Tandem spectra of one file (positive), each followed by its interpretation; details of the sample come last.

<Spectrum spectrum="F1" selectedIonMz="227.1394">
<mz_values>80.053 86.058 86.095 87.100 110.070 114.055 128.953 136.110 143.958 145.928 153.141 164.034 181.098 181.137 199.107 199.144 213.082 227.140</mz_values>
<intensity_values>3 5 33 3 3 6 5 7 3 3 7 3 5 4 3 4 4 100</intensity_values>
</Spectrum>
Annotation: Precursor loses CO to 199.144. Low-mass fragments fit 114.055 C5H8NO2+, 86.095 C5H12N+. Commonly read as 86.095 (leucine or isoleucine immonium), though other structures fit. Formula candidates: C11H19N2O3+, score 0.37. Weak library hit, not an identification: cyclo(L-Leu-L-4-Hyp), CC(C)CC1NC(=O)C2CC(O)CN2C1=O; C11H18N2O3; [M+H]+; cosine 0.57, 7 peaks. Eluted at 1.7 min.

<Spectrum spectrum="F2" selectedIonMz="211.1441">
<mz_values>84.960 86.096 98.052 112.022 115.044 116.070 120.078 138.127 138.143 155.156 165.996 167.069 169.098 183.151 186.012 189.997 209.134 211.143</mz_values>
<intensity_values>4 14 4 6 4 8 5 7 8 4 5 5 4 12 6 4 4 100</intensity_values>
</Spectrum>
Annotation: Peaks explained: 169.098 C8H13N2O2+, 138.127 C9H16N+, 116.070 C5H10NO2+, 86.096 C5H12N+. C11H19N2O2+; most likely C11H18N2O2 as [M+H]+. No structure assigned. Eluted at 1.7 min.

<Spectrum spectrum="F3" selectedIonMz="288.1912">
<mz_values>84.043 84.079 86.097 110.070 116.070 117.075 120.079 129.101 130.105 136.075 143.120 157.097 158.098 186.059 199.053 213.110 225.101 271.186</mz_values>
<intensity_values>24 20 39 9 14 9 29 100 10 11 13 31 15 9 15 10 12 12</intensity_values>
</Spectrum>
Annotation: Tentative composition C13H26N3O4+. Estimated probability 0.58. Eluted at 1.7 min.
Candidates for C13H25N3O4 [M+H]+, with the chance of each: Gly-Val-Leu, CC(C)CC(NC(=O)C(NC(=O)CN)C(C)C)C(=O)O 10%; Gly-Val-Ile, CCC(C)C(NC(=O)C(NC(=O)CN)C(C)C)C(=O)O 9%; Gly-Ile-Val, CCC(C)C(NC(=O)CN)C(=O)NC(C(=O)O)C(C)C 6%; CC(C)CC(NC(=O)C(C)(C)NC(=O)C(C)N)C(=O)O (in silico) 3%; something else 72%

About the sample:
Organism listed for the study: Homo sapiens
Instrument: maXis
Preparation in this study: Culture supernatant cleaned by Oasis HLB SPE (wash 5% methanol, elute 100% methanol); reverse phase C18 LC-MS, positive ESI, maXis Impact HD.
Extract: SPE, 100% methanol elution
Method: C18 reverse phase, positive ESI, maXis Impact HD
Strain: Lactobacillus reuteri CF48-3A
Setting: aerobic
Medium: reinforced clostridial medium
Material: culture supernatant
Title: HMP cultures full set
Tags: bacteria, cultures, gut
MassIVE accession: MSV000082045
